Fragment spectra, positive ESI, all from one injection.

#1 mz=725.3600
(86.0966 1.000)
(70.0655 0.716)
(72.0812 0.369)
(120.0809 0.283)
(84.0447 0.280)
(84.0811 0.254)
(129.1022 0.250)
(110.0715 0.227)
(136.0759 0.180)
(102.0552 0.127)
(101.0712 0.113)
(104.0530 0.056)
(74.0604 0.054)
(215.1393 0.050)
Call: Small ions: 136.0759 C8H10NO+, 120.0809 C8H10N+, 110.0715 C5H8N3+, 102.0552 C4H8NO2+, 101.0712 C4H9N2O+, 86.0966 C5H12N+, 84.0811 C5H10N+, 84.0447 C4H6NO+, 74.0604 C3H8NO+, 72.0812 C4H10N+, 70.0655 C4H8N+. Often a marker: 136.0759 (tyrosine immonium), 120.0809 (phenylalanine immonium), 110.0715 (histidine immonium); isomers are possible. Formula: undetermined. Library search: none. Elutes at 200 s.

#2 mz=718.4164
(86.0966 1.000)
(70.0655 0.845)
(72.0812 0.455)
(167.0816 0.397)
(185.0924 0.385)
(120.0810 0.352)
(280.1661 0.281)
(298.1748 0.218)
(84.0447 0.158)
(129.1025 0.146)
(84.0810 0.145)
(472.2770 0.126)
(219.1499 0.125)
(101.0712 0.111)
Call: Ion C35H56N7O9+, likely [M+H]+ of C35H55N7O9; structure open. Elutes at 201 s.
Annotated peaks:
  472.2770 C21H38N5O7+
  280.1661 C14H22N3O3+
  219.1499 C13H19N2O+
  185.0924 C8H13N2O3+
  167.0816 C8H11N2O2+
  120.0810 C8H10N+
  101.0712 C4H9N2O+
  86.0966 C5H12N+
  84.0810 C5H10N+
  84.0447 C4H6NO+
  72.0812 C4H10N+
  70.0655 C4H8N+

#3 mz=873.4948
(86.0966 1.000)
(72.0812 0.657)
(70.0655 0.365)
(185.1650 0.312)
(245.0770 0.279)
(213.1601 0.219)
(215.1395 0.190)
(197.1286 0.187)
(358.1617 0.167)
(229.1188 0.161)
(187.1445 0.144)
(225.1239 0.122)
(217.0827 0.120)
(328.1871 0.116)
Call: Tentative composition C39H69N8O14+. Elutes at 201 s.
Annotated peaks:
  245.0770 C9H13N2O6+
  225.1239 C11H17N2O3+
  215.1395 C10H19N2O3+
  213.1601 C11H21N2O2+
  197.1286 C10H17N2O2+
  187.1445 C9H19N2O2+
  185.1650 C10H21N2O+
  86.0966 C5H12N+
  72.0812 C4H10N+
  70.0655 C4H8N+

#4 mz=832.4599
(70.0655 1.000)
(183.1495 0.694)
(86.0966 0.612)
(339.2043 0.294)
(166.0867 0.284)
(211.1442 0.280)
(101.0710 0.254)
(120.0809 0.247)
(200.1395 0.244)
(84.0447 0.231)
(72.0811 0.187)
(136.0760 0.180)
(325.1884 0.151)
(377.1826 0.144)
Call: Ion C39H62N9O11+, likely [M+H]+ of C39H61N9O11; structure open. Class: Polypeptides. This scan alone may not settle the call. Elutes at 201 s.
Annotated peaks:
  211.1442 C11H19N2O2+
  200.1395 C9H18N3O2+
  183.1495 C10H19N2O+
  166.0867 C9H12NO2+
  136.0760 C8H10NO+
  120.0809 C8H10N+
  101.0710 C4H9N2O+
  86.0966 C5H12N+
  84.0447 C4H6NO+
  72.0811 C4H10N+
  70.0655 C4H8N+

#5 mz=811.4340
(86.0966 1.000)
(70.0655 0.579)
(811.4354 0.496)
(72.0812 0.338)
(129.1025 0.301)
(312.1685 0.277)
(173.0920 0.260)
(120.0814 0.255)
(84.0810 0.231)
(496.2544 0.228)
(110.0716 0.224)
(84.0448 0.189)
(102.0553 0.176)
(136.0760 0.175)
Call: Ion C38H60N8NaO10+, likely [M+Na]+ of C38H60N8O10; structure open. Class: Polypeptides. This ion alone may not settle the call. Elutes at 205 s.
Annotated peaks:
  811.4354 C38H60N8NaO10+ (precursor)
  312.1685 C16H23N3NaO2+
  173.0920 C7H13N2O3+
  136.0760 C8H10NO+
  120.0814 C8H10N+
  110.0716 C5H8N3+
  102.0553 C4H8NO2+
  86.0966 C5H12N+
  84.0810 C5H10N+
  84.0448 C4H6NO+
  72.0812 C4H10N+
  70.0655 C4H8N+

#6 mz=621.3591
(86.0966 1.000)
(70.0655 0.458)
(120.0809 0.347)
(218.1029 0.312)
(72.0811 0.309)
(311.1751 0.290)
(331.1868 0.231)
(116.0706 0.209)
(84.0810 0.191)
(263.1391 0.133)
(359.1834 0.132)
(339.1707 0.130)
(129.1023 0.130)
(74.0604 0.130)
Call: Small ions: 120.0809 C8H10N+, 116.0706 C5H10NO2+, 86.0966 C5H12N+, 84.0810 C5H10N+, 74.0604 C3H8NO+, 72.0811 C4H10N+, 70.0655 C4H8N+. Often a marker: 120.0809 (phenylalanine immonium), 86.0966 (leucine or isoleucine immonium), 84.0810 (lysine or pipecolate immonium); isomers are possible. Formula candidates: C29H53N2O12+, score 0.26. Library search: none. Elutes at 208 s.

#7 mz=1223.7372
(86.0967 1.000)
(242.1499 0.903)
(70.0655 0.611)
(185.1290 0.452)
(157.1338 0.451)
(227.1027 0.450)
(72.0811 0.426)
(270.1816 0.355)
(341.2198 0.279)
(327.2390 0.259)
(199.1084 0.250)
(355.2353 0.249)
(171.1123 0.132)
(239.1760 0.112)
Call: Small ions: 157.1338 C8H17N2O+, 86.0967 C5H12N+, 72.0811 C4H10N+, 70.0655 C4H8N+. Often a marker: 86.0967 (leucine or isoleucine immonium), 70.0655 (proline immonium); isomers are possible. Formula: undetermined. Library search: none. Elutes at 209 s.

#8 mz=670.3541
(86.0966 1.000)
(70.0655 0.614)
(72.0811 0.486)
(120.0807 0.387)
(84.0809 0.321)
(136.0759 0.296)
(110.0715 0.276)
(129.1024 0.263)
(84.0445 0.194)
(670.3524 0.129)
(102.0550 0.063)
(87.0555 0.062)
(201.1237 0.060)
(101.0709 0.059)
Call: Small ions: 136.0759 C8H10NO+, 120.0807 C8H10N+, 110.0715 C5H8N3+, 102.0550 C4H8NO2+, 101.0709 C4H9N2O+, 87.0555 C3H7N2O+, 86.0966 C5H12N+, 84.0809 C5H10N+, 84.0445 C4H6NO+, 72.0811 C4H10N+, 70.0655 C4H8N+. Often a marker: 136.0759 (tyrosine immonium), 120.0807 (phenylalanine immonium), 110.0715 (histidine immonium); isomers are possible. Formula: undetermined. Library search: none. Elutes at 210 s.

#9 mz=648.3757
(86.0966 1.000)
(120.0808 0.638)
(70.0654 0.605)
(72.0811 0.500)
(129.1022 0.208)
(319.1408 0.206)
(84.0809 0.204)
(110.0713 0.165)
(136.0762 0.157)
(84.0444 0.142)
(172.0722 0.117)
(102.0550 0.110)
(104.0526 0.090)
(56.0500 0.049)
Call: Small ions: 136.0762 C8H10NO+, 120.0808 C8H10N+, 110.0713 C5H8N3+, 102.0550 C4H8NO2+, 86.0966 C5H12N+, 84.0809 C5H10N+, 84.0444 C4H6NO+, 72.0811 C4H10N+, 70.0654 C4H8N+. Often a marker: 136.0762 (tyrosine immonium), 120.0808 (phenylalanine immonium), 110.0713 (histidine immonium); isomers are possible. Formula: undetermined. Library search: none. Elutes at 210 s.

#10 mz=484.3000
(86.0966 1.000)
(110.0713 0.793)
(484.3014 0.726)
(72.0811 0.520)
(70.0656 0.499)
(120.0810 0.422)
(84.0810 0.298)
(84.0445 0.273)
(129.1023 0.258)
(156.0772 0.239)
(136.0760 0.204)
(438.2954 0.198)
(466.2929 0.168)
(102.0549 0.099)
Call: Losses from the precursor: CH2O2 to 438.2954. Small ions: 136.0760 C8H10NO+, 120.0810 C8H10N+, 110.0713 C5H8N3+, 102.0549 C4H8NO2+, 86.0966 C5H12N+, 84.0810 C5H10N+, 84.0445 C4H6NO+, 72.0811 C4H10N+, 70.0656 C4H8N+. Often a marker: 136.0760 (tyrosine immonium), 120.0810 (phenylalanine immonium), 110.0713 (histidine immonium); isomers are possible. Formula candidates: C24H42N3O7+, score 0.33. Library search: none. Elutes at 210 s.

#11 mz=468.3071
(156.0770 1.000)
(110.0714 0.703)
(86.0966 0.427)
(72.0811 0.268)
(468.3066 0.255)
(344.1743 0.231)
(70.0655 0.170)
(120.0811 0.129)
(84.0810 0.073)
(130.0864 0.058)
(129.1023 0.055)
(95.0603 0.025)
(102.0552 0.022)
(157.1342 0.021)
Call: Tentative composition C24H42N3O6+. This scan alone may not settle the call. Elutes at 211 s.
Annotated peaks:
  468.3066 C24H42N3O6+ (precursor)
  156.0770 C6H10N3O2+
  130.0864 C6H12NO2+
  120.0811 C8H10N+
  110.0714 C5H8N3+
  86.0966 C5H12N+
  84.0810 C5H10N+
  72.0811 C4H10N+
  70.0655 C4H8N+

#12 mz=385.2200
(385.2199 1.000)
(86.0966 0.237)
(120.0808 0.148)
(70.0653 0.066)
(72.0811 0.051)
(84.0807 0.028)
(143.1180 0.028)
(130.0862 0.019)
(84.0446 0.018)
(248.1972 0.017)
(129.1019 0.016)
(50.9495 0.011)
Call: Small ions: 143.1180 C7H15N2O+, 130.0862 C6H12NO2+, 120.0808 C8H10N+, 86.0966 C5H12N+, 84.0807 C5H10N+, 84.0446 C4H6NO+, 72.0811 C4H10N+, 70.0653 C4H8N+. Often a marker: 120.0808 (phenylalanine immonium), 86.0966 (leucine or isoleucine immonium), 70.0653 (proline immonium); isomers are possible. Formula candidates: C16H29N6O5+, score 0.09. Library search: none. Elutes at 212 s.

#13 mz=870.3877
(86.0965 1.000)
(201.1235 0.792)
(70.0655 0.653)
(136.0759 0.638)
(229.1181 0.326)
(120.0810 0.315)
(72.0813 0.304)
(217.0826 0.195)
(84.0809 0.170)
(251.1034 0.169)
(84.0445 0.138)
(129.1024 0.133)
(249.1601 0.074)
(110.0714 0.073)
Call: Tentative composition C38H60N7O14S+. Elutes at 213 s.
Annotated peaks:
  249.1601 C14H21N2O2+
  229.1181 C10H17N2O4+
  201.1235 C9H17N2O3+
  136.0759 C8H10NO+
  120.0810 C8H10N+
  110.0714 C5H8N3+
  86.0965 C5H12N+
  84.0809 C5H10N+
  84.0445 C4H6NO+
  72.0813 C4H10N+
  70.0655 C4H8N+

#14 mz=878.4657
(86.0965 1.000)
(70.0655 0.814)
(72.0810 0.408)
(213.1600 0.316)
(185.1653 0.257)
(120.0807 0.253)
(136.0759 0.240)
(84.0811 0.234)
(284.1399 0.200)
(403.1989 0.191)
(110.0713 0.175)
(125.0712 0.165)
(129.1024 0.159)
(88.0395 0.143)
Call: Small ions: 136.0759 C8H10NO+, 125.0712 C6H9N2O+, 120.0807 C8H10N+, 110.0713 C5H8N3+, 88.0395 C3H6NO2+, 86.0965 C5H12N+, 84.0811 C5H10N+, 72.0810 C4H10N+, 70.0655 C4H8N+. Often a marker: 136.0759 (tyrosine immonium), 120.0807 (phenylalanine immonium), 110.0713 (histidine immonium); isomers are possible. Formula: undetermined. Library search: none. Elutes at 214 s.

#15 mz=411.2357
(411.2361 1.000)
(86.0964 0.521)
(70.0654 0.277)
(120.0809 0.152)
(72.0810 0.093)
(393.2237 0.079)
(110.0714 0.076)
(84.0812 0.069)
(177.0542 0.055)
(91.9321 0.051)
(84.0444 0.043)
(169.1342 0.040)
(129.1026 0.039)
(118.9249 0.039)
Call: Small ions: 169.1342 C9H17N2O+, 120.0809 C8H10N+, 110.0714 C5H8N3+, 86.0964 C5H12N+, 84.0812 C5H10N+, 84.0444 C4H6NO+, 72.0810 C4H10N+, 70.0654 C4H8N+. Often a marker: 120.0809 (phenylalanine immonium), 86.0964 (leucine or isoleucine immonium), 70.0654 (proline immonium); isomers are possible. Formula candidates: C18H31N6O5+, score 0.20. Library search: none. Elutes at 215 s.

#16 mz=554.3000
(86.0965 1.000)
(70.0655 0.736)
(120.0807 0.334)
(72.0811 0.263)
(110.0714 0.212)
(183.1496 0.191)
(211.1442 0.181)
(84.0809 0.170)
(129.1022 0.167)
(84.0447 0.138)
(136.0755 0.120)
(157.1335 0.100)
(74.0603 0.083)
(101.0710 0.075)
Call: Small ions: 157.1335 C8H17N2O+, 120.0807 C8H10N+, 110.0714 C5H8N3+, 101.0710 C4H9N2O+, 86.0965 C5H12N+, 84.0809 C5H10N+, 84.0447 C4H6NO+, 74.0603 C3H8NO+, 72.0811 C4H10N+, 70.0655 C4H8N+. Often a marker: 120.0807 (phenylalanine immonium), 110.0714 (histidine immonium), 86.0965 (leucine or isoleucine immonium); isomers are possible. Formula: undetermined. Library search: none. Elutes at 216 s.

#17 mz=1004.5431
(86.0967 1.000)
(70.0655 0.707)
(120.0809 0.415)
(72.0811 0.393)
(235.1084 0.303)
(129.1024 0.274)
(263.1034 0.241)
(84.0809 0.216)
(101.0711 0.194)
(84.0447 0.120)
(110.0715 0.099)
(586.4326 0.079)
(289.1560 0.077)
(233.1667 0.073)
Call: Small ions: 120.0809 C8H10N+, 110.0715 C5H8N3+, 101.0711 C4H9N2O+, 86.0967 C5H12N+, 84.0809 C5H10N+, 84.0447 C4H6NO+, 72.0811 C4H10N+, 70.0655 C4H8N+. Often a marker: 120.0809 (phenylalanine immonium), 86.0967 (leucine or isoleucine immonium), 84.0809 (lysine or pipecolate immonium); isomers are possible. Formula: undetermined. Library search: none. Elutes at 218 s.

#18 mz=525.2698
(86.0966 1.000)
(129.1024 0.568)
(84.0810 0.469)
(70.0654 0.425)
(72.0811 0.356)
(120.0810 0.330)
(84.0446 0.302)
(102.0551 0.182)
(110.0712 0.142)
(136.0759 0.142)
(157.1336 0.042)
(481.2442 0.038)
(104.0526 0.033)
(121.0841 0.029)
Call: Tentative composition C26H38N4NaO6+. Elutes at 219 s.
Annotated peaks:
  157.1336 C8H17N2O+
  136.0759 C8H10NO+
  120.0810 C8H10N+
  110.0712 C5H8N3+
  102.0551 C4H8NO2+
  86.0966 C5H12N+
  84.0810 C5H10N+
  84.0446 C4H6NO+
  72.0811 C4H10N+
  70.0654 C4H8N+

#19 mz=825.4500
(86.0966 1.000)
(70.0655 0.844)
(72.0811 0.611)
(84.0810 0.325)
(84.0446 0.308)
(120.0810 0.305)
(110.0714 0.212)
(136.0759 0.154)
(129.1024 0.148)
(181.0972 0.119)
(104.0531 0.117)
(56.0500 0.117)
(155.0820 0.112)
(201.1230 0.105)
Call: Tentative composition C41H61N8O10+. This scan alone may not settle the call. Elutes at 219 s.
Annotated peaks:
  201.1230 C9H17N2O3+
  181.0972 C9H13N2O2+
  155.0820 C7H11N2O2+
  136.0759 C8H10NO+
  120.0810 C8H10N+
  110.0714 C5H8N3+
  86.0966 C5H12N+
  84.0810 C5H10N+
  84.0446 C4H6NO+
  72.0811 C4H10N+
  70.0655 C4H8N+
  56.0500 C3H6N+

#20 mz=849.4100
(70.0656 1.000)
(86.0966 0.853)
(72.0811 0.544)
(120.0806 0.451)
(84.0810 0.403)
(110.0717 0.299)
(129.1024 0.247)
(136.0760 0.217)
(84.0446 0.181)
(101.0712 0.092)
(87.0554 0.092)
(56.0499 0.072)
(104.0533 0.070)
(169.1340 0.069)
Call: Tentative composition C37H62KN8O12+. This ion alone may not settle the call. Elutes at 219 s.
Annotated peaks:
  169.1340 C9H17N2O+
  136.0760 C8H10NO+
  120.0806 C8H10N+
  110.0717 C5H8N3+
  101.0712 C4H9N2O+
  87.0554 C3H7N2O+
  86.0966 C5H12N+
  84.0810 C5H10N+
  84.0446 C4H6NO+
  72.0811 C4H10N+
  70.0656 C4H8N+
  56.0499 C3H6N+

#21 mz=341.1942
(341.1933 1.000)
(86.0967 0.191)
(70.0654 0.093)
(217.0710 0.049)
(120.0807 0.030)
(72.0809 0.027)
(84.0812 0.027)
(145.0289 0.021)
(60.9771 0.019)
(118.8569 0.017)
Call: Small ions: 120.0807 C8H10N+, 86.0967 C5H12N+, 84.0812 C5H10N+, 72.0809 C4H10N+, 70.0654 C4H8N+. Often a marker: 120.0807 (phenylalanine immonium), 86.0967 (leucine or isoleucine immonium), 70.0654 (proline immonium); isomers are possible. Formula: undetermined. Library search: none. Elutes at 221 s.

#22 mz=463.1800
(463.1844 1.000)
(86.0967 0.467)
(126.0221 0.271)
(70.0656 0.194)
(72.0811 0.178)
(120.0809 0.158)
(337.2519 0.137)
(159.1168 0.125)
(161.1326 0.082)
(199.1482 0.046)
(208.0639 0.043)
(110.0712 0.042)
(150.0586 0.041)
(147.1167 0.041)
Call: Small ions: 161.1326 C12H17+, 159.1168 C12H15+, 147.1167 C11H15+, 120.0809 C8H10N+, 110.0712 C5H8N3+, 86.0967 C5H12N+, 72.0811 C4H10N+, 70.0656 C4H8N+. Often a marker: 120.0809 (phenylalanine immonium), 86.0967 (leucine or isoleucine immonium), 70.0656 (proline immonium); isomers are possible. Formula candidates: C25H27N4O3S+, score 0.36. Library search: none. Elutes at 222 s.

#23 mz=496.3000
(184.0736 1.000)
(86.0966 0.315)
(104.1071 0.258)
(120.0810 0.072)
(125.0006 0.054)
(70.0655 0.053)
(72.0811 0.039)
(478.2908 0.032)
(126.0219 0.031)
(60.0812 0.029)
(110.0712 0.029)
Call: Ion C23H47NO8P+, likely [M+H]+ of C23H46NO8P; structure open. Class: Glycerophospholipids. Elutes at 222 s.
Annotated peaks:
  184.0736 C5H15NO4P+
  125.0006 C2H6O4P+
  120.0810 C8H10N+
  104.1071 C5H14NO+
  86.0966 C5H12N+
  70.0655 C4H8N+

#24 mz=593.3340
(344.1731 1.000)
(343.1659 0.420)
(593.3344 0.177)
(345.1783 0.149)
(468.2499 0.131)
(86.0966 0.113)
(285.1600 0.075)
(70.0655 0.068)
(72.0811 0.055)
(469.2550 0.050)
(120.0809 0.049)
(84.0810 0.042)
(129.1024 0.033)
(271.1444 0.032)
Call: Ion C33H45N4O6+, likely [M+H]+ of C33H44N4O6; structure open. Class: Tetrapyrroles and derivatives. Elutes at 224 s.
Structure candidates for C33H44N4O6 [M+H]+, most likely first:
  16% CCC1=C(C)C(Cc2[nH]c(C=C3N=C(CC4NC(=O)C(C)C4CC)C(C)=C3CCC(=O)O)c(CCC(=O)O)c2C)NC1=O (in silico)
  84% none of these
Annotated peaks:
  593.3344 C33H45N4O6+ (precursor)
  468.2499 C26H34N3O5+
  344.1731 C19H24N2O4+•
  343.1659 C19H23N2O4+
  285.1600 C17H21N2O2+
  120.0809 C8H10N+
  86.0966 C5H12N+
  84.0810 C5H10N+
  72.0811 C4H10N+
  70.0655 C4H8N+

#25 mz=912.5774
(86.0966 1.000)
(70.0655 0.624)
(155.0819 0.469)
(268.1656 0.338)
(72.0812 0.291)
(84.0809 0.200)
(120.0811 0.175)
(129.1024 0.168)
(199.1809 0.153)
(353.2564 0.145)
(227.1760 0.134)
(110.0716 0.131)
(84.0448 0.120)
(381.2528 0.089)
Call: Small ions: 155.0819 C7H11N2O2+, 120.0811 C8H10N+, 110.0716 C5H8N3+, 86.0966 C5H12N+, 84.0809 C5H10N+, 84.0448 C4H6NO+, 72.0812 C4H10N+, 70.0655 C4H8N+. Often a marker: 120.0811 (phenylalanine immonium), 86.0966 (leucine or isoleucine immonium), 84.0809 (lysine or pipecolate immonium); isomers are possible. Formula: undetermined. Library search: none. Elutes at 227 s.

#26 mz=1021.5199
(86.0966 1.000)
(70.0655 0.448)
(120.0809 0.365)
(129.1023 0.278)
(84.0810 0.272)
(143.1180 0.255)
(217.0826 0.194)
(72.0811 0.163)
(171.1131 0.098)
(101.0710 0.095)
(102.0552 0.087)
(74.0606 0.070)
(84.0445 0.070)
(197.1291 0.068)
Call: Tentative composition C46H73N10O16+. Elutes at 228 s.
Annotated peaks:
  197.1291 C10H17N2O2+
  171.1131 C8H15N2O2+
  143.1180 C7H15N2O+
  120.0809 C8H10N+
  102.0552 C4H8NO2+
  101.0710 C4H9N2O+
  86.0966 C5H12N+
  84.0810 C5H10N+
  84.0445 C4H6NO+
  74.0606 C3H8NO+
  72.0811 C4H10N+
  70.0655 C4H8N+

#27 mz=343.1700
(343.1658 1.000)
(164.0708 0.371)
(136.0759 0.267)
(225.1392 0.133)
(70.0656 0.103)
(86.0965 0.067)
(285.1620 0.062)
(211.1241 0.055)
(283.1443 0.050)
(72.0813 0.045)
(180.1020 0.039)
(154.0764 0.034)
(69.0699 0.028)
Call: Small ions: 136.0759 C8H10NO+, 86.0965 C5H12N+, 72.0813 C4H10N+, 70.0656 C4H8N+, 69.0699 C5H9+. Often a marker: 136.0759 (tyrosine immonium), 86.0965 (leucine or isoleucine immonium), 70.0656 (proline immonium); isomers are possible. Formula: undetermined. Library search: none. Elutes at 228 s.

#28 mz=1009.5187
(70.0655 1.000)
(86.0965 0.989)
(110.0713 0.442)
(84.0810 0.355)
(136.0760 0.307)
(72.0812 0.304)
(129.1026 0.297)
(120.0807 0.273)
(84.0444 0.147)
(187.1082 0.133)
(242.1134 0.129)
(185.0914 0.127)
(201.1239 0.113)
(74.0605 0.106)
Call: Small ions: 136.0760 C8H10NO+, 120.0807 C8H10N+, 110.0713 C5H8N3+, 86.0965 C5H12N+, 84.0810 C5H10N+, 84.0444 C4H6NO+, 74.0605 C3H8NO+, 72.0812 C4H10N+, 70.0655 C4H8N+. Often a marker: 136.0760 (tyrosine immonium), 120.0807 (phenylalanine immonium), 110.0713 (histidine immonium); isomers are possible. Formula: undetermined. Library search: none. Elutes at 229 s.

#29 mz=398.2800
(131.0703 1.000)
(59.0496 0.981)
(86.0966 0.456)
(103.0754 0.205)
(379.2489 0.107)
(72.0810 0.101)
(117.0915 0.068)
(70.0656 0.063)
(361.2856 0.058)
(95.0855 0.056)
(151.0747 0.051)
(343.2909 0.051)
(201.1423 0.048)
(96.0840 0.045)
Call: Small ions: 131.0703 C6H11O3+, 117.0915 C6H13O2+, 103.0754 C5H11O2+, 95.0855 C7H11+, 86.0966 C5H12N+, 72.0810 C4H10N+, 70.0656 C4H8N+, 59.0496 C3H7O+. Often a marker: 86.0966 (leucine or isoleucine immonium); isomers are possible. Formula: undetermined. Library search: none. Elutes at 232 s.

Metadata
Source: Mus musculus
Instrument: Q Exactive
Preparation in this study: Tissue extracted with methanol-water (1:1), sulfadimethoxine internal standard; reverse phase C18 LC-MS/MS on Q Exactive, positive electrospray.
Sample metadata: extract: methanol-water (1:1); material: caecum; method: reverse phase C18, positive ESI, Q Exactive
Dataset: ABX 3D Mouse Plates 1-16
Keywords: 3DMouse
Repository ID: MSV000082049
